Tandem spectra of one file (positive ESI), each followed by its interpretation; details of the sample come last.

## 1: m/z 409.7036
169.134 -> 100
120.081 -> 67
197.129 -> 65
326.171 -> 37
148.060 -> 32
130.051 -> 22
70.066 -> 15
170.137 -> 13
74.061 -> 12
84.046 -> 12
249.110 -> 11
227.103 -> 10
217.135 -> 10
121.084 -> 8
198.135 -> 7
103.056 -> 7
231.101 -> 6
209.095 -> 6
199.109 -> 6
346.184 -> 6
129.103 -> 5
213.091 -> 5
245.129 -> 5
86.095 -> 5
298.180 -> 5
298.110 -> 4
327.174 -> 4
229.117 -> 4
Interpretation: Small ions: 86.095 C5H12N+. No formula scored well. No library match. Retention 3.2 min.

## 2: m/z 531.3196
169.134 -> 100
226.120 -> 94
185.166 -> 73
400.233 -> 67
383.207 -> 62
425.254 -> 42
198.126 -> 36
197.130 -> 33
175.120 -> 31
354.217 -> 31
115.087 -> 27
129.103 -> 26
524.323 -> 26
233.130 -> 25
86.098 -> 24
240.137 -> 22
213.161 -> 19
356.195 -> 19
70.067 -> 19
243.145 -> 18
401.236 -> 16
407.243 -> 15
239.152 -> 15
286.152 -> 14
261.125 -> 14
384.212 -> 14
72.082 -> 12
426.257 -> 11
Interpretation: Small ions: 169.134 C9H17N2O+, 115.087 C5H11N2O+. No formula scored well. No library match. Retention 3.1 min.

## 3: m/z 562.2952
229.156 -> 100 "C14H19N3+•"
185.093 -> 21 "C11H11N3+•"
203.105 -> 15
233.152 -> 12 "C15H21O2+"
216.100 -> 11 "C13H14NO2+"
230.160 -> 11
175.109 -> 11 "C10H13N3+•"
311.172 -> 10
130.087 -> 10 "C6H12NO2+"
360.197 -> 10 "C21H30NO2S+"
198.089 -> 9 "C5H16N3O3S+"
104.053 -> 9 "C4H10NS+"
543.319 -> 8
70.067 -> 8
86.097 -> 7 "C5H12N+"
413.206 -> 7
173.131 -> 7 "C13H17+"
199.182 -> 7
329.186 -> 6
215.140 -> 6 "C10H19N2O3+"
129.102 -> 6
170.094 -> 6
312.162 -> 5
201.123 -> 5 "C9H17N2O3+"
294.150 -> 5
171.076 -> 5 "C7H11N2O3+"
120.082 -> 4
132.102 -> 4 "C6H14NO2+"
Interpretation: C24H44N5O8S+; most likely C24H43N5O8S as [M+H]+. No structure assigned. A better scan would help confirm this. Confidence 0.78. Retention 3.2 min.

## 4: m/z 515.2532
136.075 -> 100 "C8H10NO+"
147.077 -> 49 "C5H11N2O3+"
326.172 -> 41
169.134 -> 40 "C9H17N2O+"
249.160 -> 35 "C14H21N2O2+"
130.051 -> 32 "C8H6N2+•"
217.135 -> 27
197.130 -> 23 "C15H17+"
234.109 -> 20
120.082 -> 18
86.097 -> 17 "C5H12N+"
182.082 -> 16 "C12H10N2+•"
245.129 -> 15 "C14H17N2O2+"
328.168 -> 15 "C23H22NO+"
217.084 -> 13
102.056 -> 13 "C4H8NO2+"
423.227 -> 12 "C25H31N2O4+ loss of CH4N2O3"
129.102 -> 11
277.156 -> 11
346.176 -> 11 "C18H24N3O4+"
84.046 -> 10
239.105 -> 10 "C16H15O2+"
199.072 -> 9 "C8H11N2O4+"
231.112 -> 9 "C13H15N2O2+"
457.210 -> 9
513.271 -> 8
70.066 -> 7 "C4H8N+"
170.043 -> 7
Interpretation: C26H35N4O7+; most likely C26H34N4O7 as [M+H]+. No structure assigned. A better scan would help confirm this. Confidence 0.81. Retention 3.1 min.
Possible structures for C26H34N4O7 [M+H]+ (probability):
CC(C)CC(NC(=O)C(N)Cc1ccc(O)cc1)C(=O)NCC(=O)NC(Cc1ccc(O)cc1)C(=O)O (in silico), p=0.16
other, p=0.84

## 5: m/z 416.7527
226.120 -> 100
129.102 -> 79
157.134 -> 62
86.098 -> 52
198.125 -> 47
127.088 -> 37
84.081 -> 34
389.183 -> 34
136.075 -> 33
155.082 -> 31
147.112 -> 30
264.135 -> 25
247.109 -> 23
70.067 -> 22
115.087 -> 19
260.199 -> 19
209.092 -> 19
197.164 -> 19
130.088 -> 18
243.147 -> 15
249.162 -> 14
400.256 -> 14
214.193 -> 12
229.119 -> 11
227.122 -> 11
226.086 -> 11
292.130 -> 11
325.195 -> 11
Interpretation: Small ions: 115.087 C5H11N2O+, 84.081 C5H10N+. Commonly read as 84.081 (lysine or pipecolate immonium), though other structures fit. No formula scored well. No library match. Retention 3.1 min.

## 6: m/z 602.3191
244.094 -> 100
358.138 -> 69 "C15H22N2O8+•"
216.099 -> 38 "C9H10N7+"
200.140 -> 34
226.084 -> 23 "C10H8N7+"
471.223 -> 18
341.112 -> 16 "C15H19NO8+•"
228.135 -> 16
359.138 -> 13 "C10H23N4O10+"
227.068 -> 13
199.072 -> 12
245.097 -> 11
324.086 -> 9
87.056 -> 8
322.141 -> 8
339.169 -> 7
294.147 -> 7
323.100 -> 7
102.056 -> 7
183.114 -> 7
340.129 -> 7
443.228 -> 6
86.097 -> 6 "C5H12N+"
157.061 -> 6
245.188 -> 6 "C17H25O+"
243.110 -> 6
186.088 -> 6
181.061 -> 5 "C8H9N2O3+"
Interpretation: [M+H]+ of C25H43N7O10; a weak lead is CC(C)CC(NC(=O)C(CC(C)C)NC(=O)C(CC(N)=O)NC(=O)C(CCC(=O)O)NC(=O)C(N)CC(N)=O)C(=O)O or something close to it. Confidence 0.52. Retention 3.1 min.
Possible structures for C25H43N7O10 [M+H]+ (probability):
CC(C)CC(NC(=O)C(CC(C)C)NC(=O)C(CC(N)=O)NC(=O)C(CCC(=O)O)NC(=O)C(N)CC(N)=O)C(=O)O, p=0.18
CCC(C)C(NC(=O)C(CC(N)=O)NC(=O)C(CCC(=O)O)NC(=O)C(N)CC(N)=O)C(=O)NC(CC(C)C)C(=O)O (in silico), p=0.03
other, p=0.79

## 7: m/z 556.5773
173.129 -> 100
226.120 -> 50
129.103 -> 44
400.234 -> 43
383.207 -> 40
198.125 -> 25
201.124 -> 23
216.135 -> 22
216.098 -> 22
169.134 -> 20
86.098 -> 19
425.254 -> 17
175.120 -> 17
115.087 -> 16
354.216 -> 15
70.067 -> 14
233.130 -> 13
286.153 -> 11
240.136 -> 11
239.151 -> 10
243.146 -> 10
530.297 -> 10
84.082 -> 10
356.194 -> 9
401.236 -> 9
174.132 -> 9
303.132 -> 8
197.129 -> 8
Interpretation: Small ions: 115.087 C5H11N2O+. No formula scored well. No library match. Retention 3.1 min.

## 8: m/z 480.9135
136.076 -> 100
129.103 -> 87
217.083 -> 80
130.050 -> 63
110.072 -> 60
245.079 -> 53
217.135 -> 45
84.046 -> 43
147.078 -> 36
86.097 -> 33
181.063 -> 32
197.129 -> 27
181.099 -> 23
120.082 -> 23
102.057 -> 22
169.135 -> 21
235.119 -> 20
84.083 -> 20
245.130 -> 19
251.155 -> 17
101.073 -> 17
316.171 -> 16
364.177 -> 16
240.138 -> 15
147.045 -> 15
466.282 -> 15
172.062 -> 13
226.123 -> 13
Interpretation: Small ions: 136.076 C8H10NO+, 130.050 C5H8NO3+, 86.097 C5H12N+. Commonly read as 136.076 (tyrosine immonium), 86.097 (leucine or isoleucine immonium), though other structures fit. No formula scored well. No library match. Retention 3.2 min.

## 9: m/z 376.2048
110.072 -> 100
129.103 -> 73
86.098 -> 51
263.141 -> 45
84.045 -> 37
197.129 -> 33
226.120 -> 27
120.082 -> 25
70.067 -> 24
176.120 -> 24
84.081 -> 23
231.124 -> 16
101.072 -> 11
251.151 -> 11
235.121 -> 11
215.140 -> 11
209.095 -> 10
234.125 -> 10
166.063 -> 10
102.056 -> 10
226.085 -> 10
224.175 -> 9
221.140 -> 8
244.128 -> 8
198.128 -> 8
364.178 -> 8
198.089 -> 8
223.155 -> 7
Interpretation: Small ions: 102.056 C4H8NO2+, 84.081 C5H10N+. Commonly read as 84.081 (lysine or pipecolate immonium), though other structures fit. No formula scored well. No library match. Retention 3.2 min.

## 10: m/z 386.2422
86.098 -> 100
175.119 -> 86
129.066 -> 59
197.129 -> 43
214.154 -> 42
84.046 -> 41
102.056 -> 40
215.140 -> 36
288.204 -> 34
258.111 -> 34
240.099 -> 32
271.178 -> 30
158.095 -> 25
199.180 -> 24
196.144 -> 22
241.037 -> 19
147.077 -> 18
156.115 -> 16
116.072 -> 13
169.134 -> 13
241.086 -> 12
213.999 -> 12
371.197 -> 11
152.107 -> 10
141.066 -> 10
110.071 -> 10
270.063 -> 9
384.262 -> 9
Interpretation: Small ions: 152.107 C9H14NO+. No formula scored well. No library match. Retention 3.0 min.

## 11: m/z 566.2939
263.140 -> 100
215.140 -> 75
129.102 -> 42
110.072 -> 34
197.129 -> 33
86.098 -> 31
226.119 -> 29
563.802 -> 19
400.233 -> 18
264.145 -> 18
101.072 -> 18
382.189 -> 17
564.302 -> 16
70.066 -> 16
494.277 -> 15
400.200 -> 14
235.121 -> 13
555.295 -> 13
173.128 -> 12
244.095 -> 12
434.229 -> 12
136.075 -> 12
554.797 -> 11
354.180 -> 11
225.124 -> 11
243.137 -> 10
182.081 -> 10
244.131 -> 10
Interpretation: No formula scored well. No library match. Retention 3.1 min.

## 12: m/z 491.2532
263.140 -> 100
227.104 -> 60 "C13H13N3O+•"
199.108 -> 46 "C9H15N2O3+"
201.124 -> 30 "C12H15N3+•"
70.066 -> 21
264.144 -> 17
166.087 -> 11
229.118 -> 9 "C10H17N2O4+"
120.082 -> 8
326.170 -> 7 "C15H24N3O5+"
102.055 -> 7 "C4H8NO2+"
129.101 -> 6
228.106 -> 6
181.095 -> 6 "C9H13N2O2+"
72.081 -> 6 "C4H10N+"
183.114 -> 5
200.111 -> 5
136.077 -> 5
164.071 -> 5 "C9H10NO2+"
491.250 -> 5 "precursor"
211.145 -> 5 "C11H19N2O2+"
265.154 -> 5 "C14H21N2O3+"
217.135 -> 5
233.128 -> 4 "C13H17N2O2+"
202.127 -> 4
209.096 -> 4
159.091 -> 3
261.133 -> 3
Interpretation: C24H35N4O7+; most likely C24H34N4O7 as [M+H]+. No structure assigned. A better scan would help confirm this. Confidence 0.90. Retention 3.1 min.

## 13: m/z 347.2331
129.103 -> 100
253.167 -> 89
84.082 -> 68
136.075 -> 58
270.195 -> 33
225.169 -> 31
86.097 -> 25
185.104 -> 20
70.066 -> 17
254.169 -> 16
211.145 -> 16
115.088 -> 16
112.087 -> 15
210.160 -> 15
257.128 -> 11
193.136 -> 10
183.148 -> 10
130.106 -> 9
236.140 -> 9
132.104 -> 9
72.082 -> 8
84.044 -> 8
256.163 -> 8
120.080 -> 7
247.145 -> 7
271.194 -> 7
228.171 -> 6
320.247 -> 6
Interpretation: Small ions: 86.097 C5H12N+, 84.044 C4H6NO+, 72.082 C4H10N+. Commonly read as 86.097 (leucine or isoleucine immonium), though other structures fit. No formula scored well. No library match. Retention 3.1 min.

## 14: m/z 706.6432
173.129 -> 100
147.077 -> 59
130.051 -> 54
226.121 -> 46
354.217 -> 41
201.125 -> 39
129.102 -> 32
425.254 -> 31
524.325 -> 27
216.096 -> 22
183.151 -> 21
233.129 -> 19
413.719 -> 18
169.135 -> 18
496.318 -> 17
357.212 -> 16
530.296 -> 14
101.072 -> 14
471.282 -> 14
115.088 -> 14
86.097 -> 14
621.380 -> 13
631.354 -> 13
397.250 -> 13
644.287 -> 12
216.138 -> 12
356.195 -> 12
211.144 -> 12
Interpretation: Small ions: 86.097 C5H12N+. No formula scored well. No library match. Retention 3.2 min.

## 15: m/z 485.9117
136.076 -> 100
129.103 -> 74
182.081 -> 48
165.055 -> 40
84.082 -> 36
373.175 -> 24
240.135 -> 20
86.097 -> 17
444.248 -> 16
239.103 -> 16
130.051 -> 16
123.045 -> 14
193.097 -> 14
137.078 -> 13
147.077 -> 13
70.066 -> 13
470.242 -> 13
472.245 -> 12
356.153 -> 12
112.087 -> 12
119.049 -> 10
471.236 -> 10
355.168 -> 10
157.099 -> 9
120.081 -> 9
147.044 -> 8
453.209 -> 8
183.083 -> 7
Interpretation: Small ions: 136.076 C8H10NO+, 84.082 C5H10N+. Commonly read as 136.076 (tyrosine immonium), 84.082 (lysine or pipecolate immonium), though other structures fit. No formula scored well. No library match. Retention 3.0 min.

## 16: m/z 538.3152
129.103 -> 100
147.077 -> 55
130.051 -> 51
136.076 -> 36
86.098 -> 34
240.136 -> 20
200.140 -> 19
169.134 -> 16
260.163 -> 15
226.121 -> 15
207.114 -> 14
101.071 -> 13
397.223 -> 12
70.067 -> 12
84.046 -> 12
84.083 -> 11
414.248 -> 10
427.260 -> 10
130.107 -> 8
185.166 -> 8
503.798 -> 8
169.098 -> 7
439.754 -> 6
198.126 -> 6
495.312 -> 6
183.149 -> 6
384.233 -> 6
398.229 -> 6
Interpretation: Small ions: 169.134 C9H17N2O+, 136.076 C8H10NO+, 101.071 C4H9N2O+. Commonly read as 136.076 (tyrosine immonium), though other structures fit. No formula scored well. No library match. Retention 3.2 min.

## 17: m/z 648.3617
216.099 -> 100 "C9H10N7+"
285.121 -> 86
303.132 -> 76
233.150 -> 37
398.207 -> 34
105.067 -> 21 "C3H9N2O2+"
302.173 -> 19
517.265 -> 17
201.125 -> 16 "C12H15N3+•"
215.140 -> 16 "C13H17N3+•"
286.120 -> 15
173.130 -> 15
415.260 -> 14 "C24H35N2O4+"
416.218 -> 13
268.094 -> 13
370.211 -> 13 "C18H30N2O6+•"
199.072 -> 12 "C9H7N6+"
648.362 -> 11 "precursor"
304.134 -> 11
499.254 -> 10
181.062 -> 10
388.221 -> 9
188.104 -> 9
217.102 -> 9
399.204 -> 8 "C14H31N4O9+"
630.349 -> 8
284.163 -> 7
328.228 -> 6
Interpretation: C27H50N7O11+; most likely C27H49N7O11 as [M+H]+. No structure assigned. Confidence 0.80. Retention 3.2 min.

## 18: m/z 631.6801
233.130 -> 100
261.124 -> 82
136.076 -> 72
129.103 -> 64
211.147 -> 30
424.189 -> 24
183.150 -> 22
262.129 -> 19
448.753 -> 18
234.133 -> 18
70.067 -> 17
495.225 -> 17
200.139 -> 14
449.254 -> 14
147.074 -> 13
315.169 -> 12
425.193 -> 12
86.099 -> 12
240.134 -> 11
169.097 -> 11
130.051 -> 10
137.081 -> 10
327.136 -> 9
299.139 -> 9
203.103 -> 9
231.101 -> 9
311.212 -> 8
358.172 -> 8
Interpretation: Small ions: 136.076 C8H10NO+. Commonly read as 136.076 (tyrosine immonium), though other structures fit. No formula scored well. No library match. Retention 3.2 min.

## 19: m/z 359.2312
200.140 -> 100
155.119 -> 69
86.098 -> 66
141.103 -> 63 "C7H13N2O+"
183.114 -> 53
138.092 -> 18 "C8H12NO+"
132.102 -> 17 "C6H14NO2+"
166.085 -> 15 "C9H12NO2+"
113.109 -> 12
325.179 -> 10
110.024 -> 10 "C5H4NO2+"
171.114 -> 9
98.024 -> 8 "C4H4NO2+"
120.082 -> 8
245.188 -> 8
201.143 -> 7
87.056 -> 7
96.082 -> 5
156.121 -> 5
283.164 -> 5 "C14H23N2O4+ loss of C2H8N2O"
182.128 -> 5 "C9H16N3O+"
184.120 -> 5
255.172 -> 5
129.101 -> 4
279.169 -> 4 "C15H23N2O3+ loss of CH8N2O2"
142.107 -> 4
70.065 -> 4
99.055 -> 3
Interpretation: Best ion formula, uncertain: C16H31N4O5+. A better scan would help confirm this. Confidence 0.71. Retention 3.1 min.

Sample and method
Sample origin: Mus musculus
Instrument: impact
Method: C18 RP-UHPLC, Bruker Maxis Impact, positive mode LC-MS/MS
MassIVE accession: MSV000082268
